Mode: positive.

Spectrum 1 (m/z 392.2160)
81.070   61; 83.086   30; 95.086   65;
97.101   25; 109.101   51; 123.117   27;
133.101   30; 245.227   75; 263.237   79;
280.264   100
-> Fragments with one fitting formula: 133.101 C10H13+, 123.117 C9H15+, 109.101 C8H13+, 97.101 C7H13+, 95.086 C7H11+, 83.086 C6H11+, 81.070 C6H9+. Eluted at 11.0 min.

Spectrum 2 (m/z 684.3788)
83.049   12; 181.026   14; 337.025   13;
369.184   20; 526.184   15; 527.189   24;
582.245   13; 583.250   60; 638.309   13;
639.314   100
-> Fragments with one fitting formula: 83.049 C5H7O+. Eluted at 11.1 min.

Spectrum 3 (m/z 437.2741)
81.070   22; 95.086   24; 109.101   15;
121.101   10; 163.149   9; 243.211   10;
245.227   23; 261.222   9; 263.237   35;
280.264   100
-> Fragments with one fitting formula: 163.149 C12H19+, 121.101 C9H13+, 109.101 C8H13+, 95.086 C7H11+, 81.070 C6H9+. Eluted at 11.0 min.

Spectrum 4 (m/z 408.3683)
89.060   45; 95.085   2; 107.070   4 <C4H11O3+>;
133.086   28; 151.097   5 <C6H15O4+>; 177.112   5;
195.123   100 <C8H19O5+>; 241.216   54; 363.310   5 <C20H43O5+ (C2H7N lost)>;
408.367   5 <C22H50NO5+ precursor>
-> Ion C22H50NO5+, likely [M+NH4]+ of C22H46O5; structure open. Likely class: Organooxygen compounds. Eluted at 10.9 min.
Ranked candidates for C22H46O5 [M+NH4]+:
  2-[2-[2-(2-tetradecoxyethoxy)ethoxy]ethoxy]ethanol, CCCCCCCCCCCCCCOCCOCCOCCOCCO: 0.30
  CCCCCCCCCCCCC(C)OCCOCCOCCOCCO (in silico): 0.03
  something else: 0.67

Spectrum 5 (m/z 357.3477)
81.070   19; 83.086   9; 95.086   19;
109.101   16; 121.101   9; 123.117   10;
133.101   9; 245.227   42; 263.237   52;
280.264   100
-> Ranked ion formulas (unconfirmed): C21H45N2O2+ (82% of fragment height). Fragments with one fitting formula: 133.101 C10H13+, 123.117 C9H15+, 121.101 C9H13+, 109.101 C8H13+, 95.086 C7H11+, 83.086 C6H11+, 81.070 C6H9+. Eluted at 10.9 min.

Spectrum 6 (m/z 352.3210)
81.070   78 <C6H9+>; 83.086   20 <C6H11+>; 95.086   86 <C7H11+>;
97.101   15 <C7H13+>; 109.101   48 <C8H13+>; 121.101   14 <C9H13+>;
123.117   24 <C9H15+>; 317.284   19 <C22H37O+ (H2O + NH3 lost)>; 335.295   100 <C22H39O2+ (NH3 lost)>;
352.323   23 <C22H42NO2+ precursor>
-> A weak lead: FA 22:3, C22H38O2, [M+NH4]+. Eluted at 11.1 min.

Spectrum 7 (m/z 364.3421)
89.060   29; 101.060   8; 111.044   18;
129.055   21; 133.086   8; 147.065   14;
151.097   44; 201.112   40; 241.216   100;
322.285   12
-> Tentative composition C20H46NO4+. This scan alone may not settle the call. Much of the strong signal is not assigned to this ion. Eluted at 10.9 min.

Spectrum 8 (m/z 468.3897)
87.044   2; 89.060   100; 107.070   2;
133.086   63; 151.097   1; 177.112   17;
195.123   5 <C8H19O5+>; 221.138   1; 239.149   4;
283.175   56 <C12H27O7+>
-> Ion C24H54NO7+, likely [M+NH4]+ of C24H50O7; structure open. Likely class: Organooxygen compounds. Eluted at 10.9 min.
Ranked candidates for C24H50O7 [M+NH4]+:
  Hexaethylene glycol monododecyl ether, CCCCCCCCCCCCOCCOCCOCCOCCOCCOCCO: 0.38
  CCCCCCCCCCC(C)OCCOCCOCCOCCOCCOCCO (in silico): 0.05
  something else: 0.57

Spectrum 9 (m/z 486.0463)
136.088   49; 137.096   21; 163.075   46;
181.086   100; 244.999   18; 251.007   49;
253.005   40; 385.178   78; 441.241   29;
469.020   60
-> Precursor loses NH3 to 469.020. Fragments with one fitting formula: 137.096 C9H13O+. Eluted at 10.9 min.

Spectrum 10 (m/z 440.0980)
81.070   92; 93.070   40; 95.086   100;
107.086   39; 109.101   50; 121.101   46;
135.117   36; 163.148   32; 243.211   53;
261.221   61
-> Fragments with one fitting formula: 163.148 C12H19+, 135.117 C10H15+, 121.101 C9H13+, 109.101 C8H13+, 107.086 C8H11+, 95.086 C7H11+, 93.070 C7H9+, 81.070 C6H9+. Eluted at 11.0 min.

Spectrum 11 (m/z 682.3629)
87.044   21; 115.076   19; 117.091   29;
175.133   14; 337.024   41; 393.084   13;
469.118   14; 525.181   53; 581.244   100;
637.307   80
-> Ranked ion formulas (unconfirmed): C35H56NO10S+ (94% of fragment height). Under C35H56NO10S+: fragments: 637.307 C33H49O10S+, 581.244 C29H41O10S+, 525.181 C25H33O10S+, 469.118 C21H25O10S+, 393.084 C15H21O10S+, 337.024 C11H13O10S+, 175.133 C9H19O3+, 117.091 C6H13O2+, 115.076 C6H11O2+, 87.044 C4H7O2+. Precursor loses C2H7N to 637.307. Eluted at 11.1 min.

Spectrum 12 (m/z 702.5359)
87.044   10 <C4H7O2+>; 89.060   100 <C4H9O2+>; 131.070   4;
133.086   67 <C6H13O3+>; 175.097   2; 177.112   15 <C8H17O4+>;
221.138   5 <C10H21O5+>; 223.153   1; 462.137   1;
503.305   7 <C22H47O12+>
-> Tentative composition C35H76NO12+. Eluted at 11.1 min.
Ranked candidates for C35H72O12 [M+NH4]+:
  CCCCCCCCCCCCCOCCOCCOCCOCCOCCOCCOCCOCCOCCOCCOCCO: 0.41
  something else: 0.59

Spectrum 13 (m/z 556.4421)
87.044   4 <C4H7O2+>; 89.060   100 <C4H9O2+>; 131.070   2;
133.086   69 <C6H13O3+>; 177.112   20 <C8H17O4+>; 221.138   3;
239.149   2; 283.175   4; 327.202   3;
371.228   28 <C16H35O9+>
-> [M+NH4]+ of C28H58O9; probably Octaethylene glycol monododecyl ether, CCCCCCCCCCCCOCCOCCOCCOCCOCCOCCOCCOCCO or a near isomer. Likely class: Organooxygen compounds. Eluted at 10.9 min.
Ranked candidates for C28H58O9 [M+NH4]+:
  Octaethylene glycol monododecyl ether, CCCCCCCCCCCCOCCOCCOCCOCCOCCOCCOCCOCCO: 0.75
  something else: 0.25

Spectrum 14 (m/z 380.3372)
85.102   10 <C6H13+>; 89.060   100; 107.071   7 <C4H11O3+>;
133.086   50; 151.096   14 <C6H15O4+>; 177.112   12;
191.144   6 <C13H19O+>; 195.123   85 <C8H19O5+>; 352.193   9;
363.311   33 <C20H43O5+ (NH3 lost)>
-> [M+NH4]+ of C20H42O5; probably 3,6,9,12-Tetraoxatetracosan-1-ol, CCCCCCCCCCCCOCCOCCOCCOCCO or a near isomer. Likely class: Organooxygen compounds. Eluted at 11.0 min.
Ranked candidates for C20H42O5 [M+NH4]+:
  3,6,9,12-Tetraoxatetracosan-1-ol, CCCCCCCCCCCCOCCOCCOCCOCCO: 0.82
  2-[2-[2-[2-(3-methylundecoxy)ethoxy]ethoxy]ethoxy]ethanol, CCCCCCCCC(C)CCOCCOCCOCCOCCO: 0.06
  something else: 0.12

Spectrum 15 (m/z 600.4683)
87.044   6 <C4H7O2+>; 89.060   100 <C4H9O2+>; 131.071   2;
133.086   70 <C6H13O3+>; 177.112   18 <C8H17O4+>; 221.138   3;
283.176   2; 327.202   2; 371.227   2;
415.254   22 <C18H39O10+>
-> [M+NH4]+ of C30H62O10; probably Polidocanol, CCCCCCCCCCCCOCCOCCOCCOCCOCCOCCOCCOCCOCCO or a near isomer. Likely class: Organooxygen compounds. Eluted at 10.9 min.
Ranked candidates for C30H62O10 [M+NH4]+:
  Polidocanol, CCCCCCCCCCCCOCCOCCOCCOCCOCCOCCOCCOCCOCCO: 0.86
  something else: 0.14

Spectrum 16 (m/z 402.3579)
95.086   12 <C7H11+>; 111.044   15 <C6H7O2+>; 129.055   15 <C6H9O3+>;
201.112   17 <C10H17O4+>; 202.116   15; 289.253   19 <C20H33O+>;
307.263   100 <C20H35O2+ (C3H13NO2 lost)>; 320.256   14; 339.290   24 <C21H39O3+ (C2H9NO lost)>;
343.034   13
-> Tentative composition C23H48NO4+. Eluted at 10.8 min.

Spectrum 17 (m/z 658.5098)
87.044   7 <C4H7O2+>; 89.060   100 <C4H9O2+>; 131.070   3;
133.086   68 <C6H13O3+>; 175.097   2; 177.112   16 <C8H17O4+>;
221.138   3; 283.175   2; 415.255   2;
459.280   13 <C20H43O11+>
-> Ion C33H72NO11+, likely [M+NH4]+ of C33H68O11; structure open. Eluted at 11.1 min.
Ranked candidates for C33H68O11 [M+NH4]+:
  C13-Alcohol-10-ethoxylate, CCCCCCCCCCCCCOCCOCCOCCOCCOCCOCCOCCOCCOCCOCCO: 0.23
  CCCCCCCCCCCC(C)OCCOCCOCCOCCOCCOCCOCCOCCOCCOCCO: 0.20
  CC(C)CCCCCCCCCCOCCOCCOCCOCCOCCOCCOCCOCCOCCOCCO: 0.05
  something else: 0.52

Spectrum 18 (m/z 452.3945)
89.060   26; 133.086   28; 151.097   2;
177.112   4; 195.123   2; 239.124   2;
239.149   47 <C10H23O6+>; 241.216   100 <C15H29O2+>; 407.336   2;
452.389   4
-> Tentative composition C24H54NO6+. Eluted at 10.9 min.
Ranked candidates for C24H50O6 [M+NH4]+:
  CCCCCCCCCCCCCCOCCOCCOCCOCCOCCO: 0.35
  something else: 0.65

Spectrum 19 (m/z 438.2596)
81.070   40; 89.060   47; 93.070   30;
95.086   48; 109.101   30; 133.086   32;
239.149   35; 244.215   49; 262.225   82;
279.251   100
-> Fragments with one fitting formula: 133.086 C6H13O3+, 109.101 C8H13+, 95.086 C7H11+, 93.070 C7H9+, 89.060 C4H9O2+, 81.070 C6H9+. Often a marker: 133.086 (polyethylene glycol unit), 89.060 (polyethylene glycol unit); isomers are possible. Eluted at 10.8 min.

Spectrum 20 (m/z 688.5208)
81.070   3; 87.044   12 <C4H7O2+>; 89.060   100 <C4H9O2+>;
95.086   2; 131.070   3; 133.086   74 <C6H13O3+>;
177.112   18 <C8H17O4+>; 221.139   4; 503.306   11 <C22H47O12+>;
547.473   14
-> Ion C34H74NO12+, likely [M+NH4]+ of C34H70O12; structure open. Eluted at 10.9 min.
Ranked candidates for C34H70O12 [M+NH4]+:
  CCCCCCCCCCCCOCCOCCOCCOCCOCCOCCOCCOCCOCCOCCOCCO: 0.36
  CCCCCCCCCCC(C)OCCOCCOCCOCCOCCOCCOCCOCCOCCOCCOCCO (in silico): 0.04
  something else: 0.60

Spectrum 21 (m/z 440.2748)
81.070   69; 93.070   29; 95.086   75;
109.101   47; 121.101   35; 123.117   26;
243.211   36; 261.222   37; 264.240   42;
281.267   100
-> Fragments with one fitting formula: 123.117 C9H15+, 121.101 C9H13+, 109.101 C8H13+, 95.086 C7H11+, 93.070 C7H9+, 81.070 C6H9+. Eluted at 11.1 min.

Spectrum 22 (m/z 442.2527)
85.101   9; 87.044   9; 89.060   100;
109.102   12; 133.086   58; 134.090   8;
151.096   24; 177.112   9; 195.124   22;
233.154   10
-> Fragments with one fitting formula: 133.086 C6H13O3+, 109.102 C8H13+, 89.060 C4H9O2+, 87.044 C4H7O2+, 85.101 C6H13+. Often a marker: 133.086 (polyethylene glycol unit), 89.060 (polyethylene glycol unit); isomers are possible. Eluted at 10.8 min.

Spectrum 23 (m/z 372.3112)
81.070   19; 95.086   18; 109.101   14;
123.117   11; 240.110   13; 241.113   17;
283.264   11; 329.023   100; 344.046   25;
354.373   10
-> Tentative composition C21H42NO4+. Eluted at 10.7 min.

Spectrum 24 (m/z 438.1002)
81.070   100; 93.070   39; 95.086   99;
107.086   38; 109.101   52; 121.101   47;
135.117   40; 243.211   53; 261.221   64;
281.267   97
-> Fragments with one fitting formula: 135.117 C10H15+, 121.101 C9H13+, 109.101 C8H13+, 107.086 C8H11+, 95.086 C7H11+, 93.070 C7H9+, 81.070 C6H9+. Eluted at 11.0 min.

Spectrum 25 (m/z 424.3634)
85.101   6 <C6H13+>; 89.060   100; 133.086   69;
149.023   26; 151.096   6 <C6H15O4+>; 167.035   3;
177.112   11; 195.122   5; 239.149   60 <C10H23O6+>;
407.338   8 <C22H47O6+ (NH3 lost)>
-> [M+NH4]+ of C22H46O6; probably Laureth-5, CCCCCCCCCCCCOCCOCCOCCOCCOCCO or a near isomer. Likely class: Organooxygen compounds. Eluted at 11.0 min.
Ranked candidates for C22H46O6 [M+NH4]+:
  Laureth-5, CCCCCCCCCCCCOCCOCCOCCOCCOCCO: 0.79
  something else: 0.21

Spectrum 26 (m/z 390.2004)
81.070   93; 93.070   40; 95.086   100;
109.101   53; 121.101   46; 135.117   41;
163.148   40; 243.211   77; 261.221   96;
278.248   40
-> Fragments with one fitting formula: 163.148 C12H19+, 135.117 C10H15+, 121.101 C9H13+, 109.101 C8H13+, 95.086 C7H11+, 93.070 C7H9+, 81.070 C6H9+. Eluted at 10.8 min.

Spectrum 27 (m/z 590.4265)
85.101   16 <C6H13+>; 87.044   17 <C4H7O2+>; 89.060   100;
121.065   20 <C8H9O+>; 133.086   64; 147.081   13 <C10H11O+>;
165.091   15 <C10H13O2+>; 177.112   15; 247.205   19 <C17H27O+>;
291.233   32 <C19H31O2+>
-> Tentatively CCCCCCCCCc1ccc(OCCOCCOCCOCCOCCOCCOCCOCCO)cc1 or a related isomer (C31H56O9, [M+NH4]+). Likely class: Phenol ethers. Eluted at 10.8 min.
Ranked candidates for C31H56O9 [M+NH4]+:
  CCCCCCCCCc1ccc(OCCOCCOCCOCCOCCOCCOCCOCCO)cc1: 0.30
  CCCCCCC(C)(C)c1ccc(OCCOCCOCCOCCOCCOCCOCCOCCO)cc1: 0.20
  something else: 0.50

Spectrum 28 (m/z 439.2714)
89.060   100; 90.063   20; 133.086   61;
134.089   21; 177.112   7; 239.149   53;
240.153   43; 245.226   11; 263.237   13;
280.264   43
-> Fragments with one fitting formula: 89.060 C4H9O2+. Often a marker: 89.060 (polyethylene glycol unit); isomers are possible. Eluted at 11.1 min.

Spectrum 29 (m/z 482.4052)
87.044   2; 89.060   100; 107.070   1;
133.086   67; 151.096   2; 177.112   18;
195.123   5 <C8H19O5+>; 239.149   4 <C10H23O6+>; 283.175   55 <C12H27O7+>
-> Ion C25H56NO7+, likely [M+NH4]+ of C25H52O7; structure open. Likely class: Organooxygen compounds. Eluted at 11.1 min.
Ranked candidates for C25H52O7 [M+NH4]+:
  CCCCCCCCCCCCCOCCOCCOCCOCCOCCOCCO: 0.27
  CCCCCCCCCCCC(C)OCCOCCOCCOCCOCCOCCO (in silico): 0.08
  something else: 0.65

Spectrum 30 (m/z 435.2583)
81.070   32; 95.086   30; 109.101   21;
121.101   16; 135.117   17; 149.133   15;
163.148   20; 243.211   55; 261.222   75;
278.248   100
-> Fragments with one fitting formula: 163.148 C12H19+, 149.133 C11H17+, 135.117 C10H15+, 121.101 C9H13+, 109.101 C8H13+, 95.086 C7H11+, 81.070 C6H9+. Eluted at 10.8 min.

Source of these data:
Source given for the study: environmental samples
Instrument: Q Exactive
Study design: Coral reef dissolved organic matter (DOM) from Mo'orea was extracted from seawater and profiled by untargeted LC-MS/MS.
Setting: coral reef, Mo'orea
Material: seawater DOM (PPL extract)
Method: Q Exactive LC-MS/MS, PPL extract
Study: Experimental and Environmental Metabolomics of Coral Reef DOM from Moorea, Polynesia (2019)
